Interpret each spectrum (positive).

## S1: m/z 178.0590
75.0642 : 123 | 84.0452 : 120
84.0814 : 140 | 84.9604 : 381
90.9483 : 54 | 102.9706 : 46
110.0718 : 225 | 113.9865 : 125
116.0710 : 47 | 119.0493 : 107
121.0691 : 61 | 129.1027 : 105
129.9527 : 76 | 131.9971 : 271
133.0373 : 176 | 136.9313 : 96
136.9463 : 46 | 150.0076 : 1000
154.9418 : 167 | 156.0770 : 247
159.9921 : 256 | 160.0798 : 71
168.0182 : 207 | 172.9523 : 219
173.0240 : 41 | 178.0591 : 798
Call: Mass differences fit CH3NO to 133.0373. Composition C6H9N3NaO2+; not identified further. A better scan would help confirm this. Some main peaks are unassigned, so the spectrum may be mixed. Elutes at 0.6 min.

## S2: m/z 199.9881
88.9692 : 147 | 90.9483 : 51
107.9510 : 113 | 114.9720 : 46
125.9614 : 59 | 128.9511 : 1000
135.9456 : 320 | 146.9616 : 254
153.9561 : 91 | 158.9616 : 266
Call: Likely inorganic or metal-containing ion. Confidence 0.80. Elutes at 0.4 min.

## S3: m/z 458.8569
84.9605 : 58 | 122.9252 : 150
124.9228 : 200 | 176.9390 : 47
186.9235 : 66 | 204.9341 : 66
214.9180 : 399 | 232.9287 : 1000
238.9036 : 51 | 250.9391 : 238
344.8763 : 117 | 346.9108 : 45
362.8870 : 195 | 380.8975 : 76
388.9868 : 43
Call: Likely inorganic or metal-containing ion. Confidence 0.80. Elutes at 0.5 min.

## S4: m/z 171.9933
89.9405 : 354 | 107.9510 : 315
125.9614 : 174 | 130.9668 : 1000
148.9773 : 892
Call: Likely inorganic or metal-containing ion. Confidence 0.80. Elutes at 0.3 min.

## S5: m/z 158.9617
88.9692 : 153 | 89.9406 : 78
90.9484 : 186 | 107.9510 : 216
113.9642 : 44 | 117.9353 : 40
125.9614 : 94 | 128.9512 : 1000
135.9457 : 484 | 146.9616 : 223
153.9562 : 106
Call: Likely inorganic or metal-containing ion. Confidence 0.80. Elutes at 0.3 min.

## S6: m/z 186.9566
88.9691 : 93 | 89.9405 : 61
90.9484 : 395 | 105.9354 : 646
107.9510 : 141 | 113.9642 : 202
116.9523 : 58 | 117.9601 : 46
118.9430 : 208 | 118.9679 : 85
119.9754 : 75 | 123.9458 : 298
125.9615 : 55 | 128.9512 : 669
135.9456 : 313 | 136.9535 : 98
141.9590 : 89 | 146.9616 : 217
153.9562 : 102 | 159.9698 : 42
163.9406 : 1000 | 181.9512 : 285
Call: Likely inorganic or metal-containing ion. Confidence 0.80. Elutes at 0.3 min.

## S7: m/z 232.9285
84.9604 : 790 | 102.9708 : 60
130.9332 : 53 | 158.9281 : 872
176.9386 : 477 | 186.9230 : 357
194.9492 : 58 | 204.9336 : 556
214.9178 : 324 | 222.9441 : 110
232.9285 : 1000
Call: Likely inorganic or metal-containing ion. Confidence 0.80. Elutes at 0.5 min.

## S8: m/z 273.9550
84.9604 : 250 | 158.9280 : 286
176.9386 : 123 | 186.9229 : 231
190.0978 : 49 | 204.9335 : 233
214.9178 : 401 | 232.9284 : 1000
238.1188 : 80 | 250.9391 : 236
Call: Likely inorganic or metal-containing ion. Confidence 0.80. Elutes at 0.5 min.

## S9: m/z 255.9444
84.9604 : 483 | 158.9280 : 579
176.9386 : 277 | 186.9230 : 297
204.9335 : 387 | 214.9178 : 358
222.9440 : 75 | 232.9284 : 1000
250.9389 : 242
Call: Likely inorganic or metal-containing ion. Confidence 0.80. Elutes at 0.5 min.

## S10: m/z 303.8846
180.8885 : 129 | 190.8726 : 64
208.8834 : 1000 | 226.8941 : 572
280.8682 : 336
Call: Likely inorganic or metal-containing ion. Confidence 0.80. Elutes at 0.3 min.

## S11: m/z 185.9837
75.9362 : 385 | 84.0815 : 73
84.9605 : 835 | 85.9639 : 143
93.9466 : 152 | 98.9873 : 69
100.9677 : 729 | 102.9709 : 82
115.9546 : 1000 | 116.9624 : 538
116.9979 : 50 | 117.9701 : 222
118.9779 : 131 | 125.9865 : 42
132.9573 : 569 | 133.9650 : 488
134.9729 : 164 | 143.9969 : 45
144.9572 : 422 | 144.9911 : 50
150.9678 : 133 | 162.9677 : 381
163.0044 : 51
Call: Likely inorganic or metal-containing ion. Confidence 0.80. Elutes at 0.5 min.

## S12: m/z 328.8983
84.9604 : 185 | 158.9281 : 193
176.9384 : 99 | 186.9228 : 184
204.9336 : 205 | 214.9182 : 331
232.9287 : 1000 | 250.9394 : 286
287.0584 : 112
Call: Likely inorganic or metal-containing ion. Confidence 0.80. Elutes at 0.5 min.

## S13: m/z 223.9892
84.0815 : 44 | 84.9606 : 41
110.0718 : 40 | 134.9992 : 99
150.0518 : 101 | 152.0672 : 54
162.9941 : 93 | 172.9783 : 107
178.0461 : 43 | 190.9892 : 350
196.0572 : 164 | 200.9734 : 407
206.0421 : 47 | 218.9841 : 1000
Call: Likely metal adduct ion. Confidence 0.58. Elutes at 0.5 min.

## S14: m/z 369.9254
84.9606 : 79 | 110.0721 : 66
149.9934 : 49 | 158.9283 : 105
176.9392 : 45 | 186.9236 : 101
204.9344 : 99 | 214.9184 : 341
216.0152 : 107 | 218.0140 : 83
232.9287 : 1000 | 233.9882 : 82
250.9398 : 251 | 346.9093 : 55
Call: Likely inorganic or metal-containing ion. Confidence 0.80. Elutes at 0.5 min.

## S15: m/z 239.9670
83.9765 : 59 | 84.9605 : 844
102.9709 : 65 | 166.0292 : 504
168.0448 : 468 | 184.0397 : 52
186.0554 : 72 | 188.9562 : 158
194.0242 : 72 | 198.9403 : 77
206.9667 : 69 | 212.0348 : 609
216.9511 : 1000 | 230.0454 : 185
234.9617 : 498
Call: Likely inorganic or metal-containing ion. A better scan would help confirm this. Confidence 0.78. Elutes at 0.5 min.

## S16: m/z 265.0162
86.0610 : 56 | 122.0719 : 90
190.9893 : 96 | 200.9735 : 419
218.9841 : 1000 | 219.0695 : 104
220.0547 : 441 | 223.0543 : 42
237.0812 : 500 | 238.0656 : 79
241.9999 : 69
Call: Formula: undetermined. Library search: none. Elutes at 0.5 min.

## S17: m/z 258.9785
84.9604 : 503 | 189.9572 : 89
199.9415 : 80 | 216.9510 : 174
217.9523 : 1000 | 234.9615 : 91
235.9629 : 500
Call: Likely inorganic or metal-containing ion. Confidence 0.80. Elutes at 0.5 min.

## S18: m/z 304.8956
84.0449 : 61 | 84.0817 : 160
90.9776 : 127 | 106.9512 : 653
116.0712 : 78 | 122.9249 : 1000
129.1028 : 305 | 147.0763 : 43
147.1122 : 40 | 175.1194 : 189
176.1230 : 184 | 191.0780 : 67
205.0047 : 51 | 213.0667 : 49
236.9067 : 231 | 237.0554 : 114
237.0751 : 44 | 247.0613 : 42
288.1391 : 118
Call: Likely inorganic or metal-containing ion. Confidence 0.80. Elutes at 0.6 min.

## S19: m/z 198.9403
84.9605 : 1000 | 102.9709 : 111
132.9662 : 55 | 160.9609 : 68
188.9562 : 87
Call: Likely inorganic or metal-containing ion. Confidence 0.80. Elutes at 0.5 min.

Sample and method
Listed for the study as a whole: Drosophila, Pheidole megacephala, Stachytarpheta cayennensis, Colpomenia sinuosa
Mass spectrometer: Q Exactive
Preparation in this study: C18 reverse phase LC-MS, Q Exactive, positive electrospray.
Latitude and longitude as deposited: 21.64 N, 158.05 W
Extract: methanol-water (4:1)
Material: insect
Method: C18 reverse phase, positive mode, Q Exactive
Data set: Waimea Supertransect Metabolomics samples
